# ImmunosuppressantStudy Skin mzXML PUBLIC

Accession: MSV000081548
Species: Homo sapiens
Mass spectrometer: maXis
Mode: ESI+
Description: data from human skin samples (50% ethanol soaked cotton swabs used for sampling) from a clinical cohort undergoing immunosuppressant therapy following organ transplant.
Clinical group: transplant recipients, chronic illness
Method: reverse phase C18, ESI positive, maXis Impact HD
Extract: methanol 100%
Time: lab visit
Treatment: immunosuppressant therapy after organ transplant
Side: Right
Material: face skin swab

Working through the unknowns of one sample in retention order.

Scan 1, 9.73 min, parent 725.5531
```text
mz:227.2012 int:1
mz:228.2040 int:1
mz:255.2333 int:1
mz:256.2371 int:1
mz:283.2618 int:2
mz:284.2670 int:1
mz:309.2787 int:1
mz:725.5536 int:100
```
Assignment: Tentatively CCCCCCCCCCCCCCCC(=O)OCCOCCOCCOCCOCCOCCOC(=O)CCCCCCCCCCC or a related isomer (C40H78O9, [M+Na]+).
Annotated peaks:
- 227.2012 C14H27O2+
- 255.2333 C16H31O2+
- 283.2618 C18H35O2+
- 309.2787 C20H37O2+
- 725.5536 C40H78NaO9+ (precursor)

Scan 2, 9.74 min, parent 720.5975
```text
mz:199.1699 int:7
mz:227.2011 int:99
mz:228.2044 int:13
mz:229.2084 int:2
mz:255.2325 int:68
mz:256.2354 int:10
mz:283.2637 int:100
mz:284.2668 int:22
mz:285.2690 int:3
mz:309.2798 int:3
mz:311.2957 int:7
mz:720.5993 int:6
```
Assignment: Likely CCCCCCCCCCCCCCCC(=O)OCCOCCOCCOCCOCCOCCOC(=O)CCCCCCCCCCC or a close isomer (C40H78O9, [M+NH4]+).
Annotated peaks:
- 199.1699 C12H23O2+
- 227.2011 C14H27O2+
- 255.2325 C16H31O2+
- 283.2637 C18H35O2+
- 311.2957 C20H39O2+
- 720.5993 C40H82NO9+ (precursor)

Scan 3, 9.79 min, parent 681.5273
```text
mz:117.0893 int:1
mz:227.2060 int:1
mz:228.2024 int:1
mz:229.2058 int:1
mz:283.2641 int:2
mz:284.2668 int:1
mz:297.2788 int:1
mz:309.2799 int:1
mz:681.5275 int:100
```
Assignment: Tentatively CCCCCCCCCCCCCCCC(=O)OCCOCCOCCOCCOCCOC(=O)CCCCCCCCCCC or a related isomer (C38H74O8, [M+Na]+). This ion alone may not settle the call.
Annotated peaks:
- 283.2641 C18H35O2+
- 297.2788 C19H37O2+
- 309.2799 C20H37O2+
- 681.5275 C38H74NaO8+ (precursor)

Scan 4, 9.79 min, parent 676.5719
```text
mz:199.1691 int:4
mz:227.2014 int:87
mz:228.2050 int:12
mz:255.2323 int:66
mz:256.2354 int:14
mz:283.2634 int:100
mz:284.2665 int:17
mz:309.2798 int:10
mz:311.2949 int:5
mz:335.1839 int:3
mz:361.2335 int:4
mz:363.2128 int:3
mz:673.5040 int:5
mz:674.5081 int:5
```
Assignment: Likely CCCCCCCCCCCCCCCC(=O)OCCOCCOCCOCCOCCOC(=O)CCCCCCCCCCC or a close isomer (C38H74O8, [M+NH4]+).
Annotated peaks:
- 199.1691 C12H23O2+
- 227.2014 C14H27O2+
- 255.2323 C16H31O2+
- 283.2634 C18H35O2+
- 309.2798 C20H37O2+
- 311.2949 C20H39O2+
Candidates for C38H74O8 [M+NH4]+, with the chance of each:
- 0.71 CCCCCCCCCCCCCCCC(=O)OCCOCCOCCOCCOCCOC(=O)CCCCCCCCCCC
- 0.29 other

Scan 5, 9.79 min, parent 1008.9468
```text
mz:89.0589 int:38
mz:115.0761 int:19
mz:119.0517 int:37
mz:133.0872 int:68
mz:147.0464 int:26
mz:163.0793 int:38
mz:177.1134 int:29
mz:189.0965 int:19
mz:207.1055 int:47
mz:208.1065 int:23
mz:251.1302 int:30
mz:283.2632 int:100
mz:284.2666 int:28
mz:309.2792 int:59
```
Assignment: Low-mass fragments fit 115.0761 C6H11O2+, 89.0589 C4H9O2+. Possible markers: 89.0589 (polyethylene glycol unit).

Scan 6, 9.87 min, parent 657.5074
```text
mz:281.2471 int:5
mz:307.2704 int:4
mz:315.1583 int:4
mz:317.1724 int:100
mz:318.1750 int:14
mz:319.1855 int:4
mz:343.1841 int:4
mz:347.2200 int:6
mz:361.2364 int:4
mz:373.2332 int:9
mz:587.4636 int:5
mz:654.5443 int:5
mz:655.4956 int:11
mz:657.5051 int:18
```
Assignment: Tentative composition C36H74KO7+. This ion alone may not settle the call.
Annotated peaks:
- 281.2471 C18H33O2+
- 317.1724 C14H30KO5+
- 373.2332 C18H38KO5+
- 657.5051 C36H74KO7+ (precursor)

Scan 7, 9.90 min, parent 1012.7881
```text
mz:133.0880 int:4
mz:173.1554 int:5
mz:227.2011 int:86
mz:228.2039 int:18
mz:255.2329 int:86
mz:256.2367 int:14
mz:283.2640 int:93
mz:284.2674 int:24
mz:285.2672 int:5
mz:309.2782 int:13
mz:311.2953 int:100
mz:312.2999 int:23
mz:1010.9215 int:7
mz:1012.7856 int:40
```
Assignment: Likely CCCCCCCCCCCCCCCCCC(=O)OCCOCCOCCOCCOCCOCCOCCOCCOCCOCCOCCOCCOC(=O)CCCCCCCCCCC or a close isomer (C54H106O15, [M+NH4]+).
Annotated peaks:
- 227.2011 C14H27O2+
- 255.2329 C16H31O2+
- 283.2640 C18H35O2+
- 309.2782 C20H37O2+
- 311.2953 C20H39O2+
- 1012.7856 C54H110NO15+ (precursor)
Candidates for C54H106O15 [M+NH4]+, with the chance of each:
- 0.74 CCCCCCCCCCCCCCCCCC(=O)OCCOCCOCCOCCOCCOCCOCCOCCOCCOCCOCCOCCOC(=O)CCCCCCCCCCC
- 0.26 other

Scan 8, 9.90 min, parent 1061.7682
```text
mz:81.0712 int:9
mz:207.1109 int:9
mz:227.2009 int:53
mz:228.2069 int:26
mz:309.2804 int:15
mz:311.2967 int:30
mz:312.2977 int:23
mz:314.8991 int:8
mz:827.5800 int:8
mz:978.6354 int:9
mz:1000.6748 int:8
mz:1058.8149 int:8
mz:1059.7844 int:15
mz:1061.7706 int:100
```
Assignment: Unassigned.

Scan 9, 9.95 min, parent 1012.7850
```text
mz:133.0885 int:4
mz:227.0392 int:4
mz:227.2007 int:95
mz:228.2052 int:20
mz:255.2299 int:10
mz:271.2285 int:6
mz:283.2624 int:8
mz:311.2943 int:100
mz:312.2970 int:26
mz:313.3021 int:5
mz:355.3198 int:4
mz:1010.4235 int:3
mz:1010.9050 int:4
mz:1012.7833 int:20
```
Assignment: Likely CCCCCCCCCCCCCCCCCC(=O)OCCOCCOCCOCCOCCOCCOCCOCCOCCOCCOCCOCCOC(=O)CCCCCCCCCCC or a close isomer (C54H106O15, [M+NH4]+). Likely class: Glycerolipids.
Annotated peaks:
- 227.2007 C14H27O2+
- 271.2285 C16H31O3+
- 283.2624 C18H35O2+
- 311.2943 C20H39O2+
- 355.3198 C22H43O3+
- 1012.7833 C54H110NO15+ (precursor)
Candidates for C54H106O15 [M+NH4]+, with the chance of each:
- 0.72 CCCCCCCCCCCCCCCCCC(=O)OCCOCCOCCOCCOCCOCCOCCOCCOCCOCCOCCOCCOC(=O)CCCCCCCCCCC
- 0.28 other
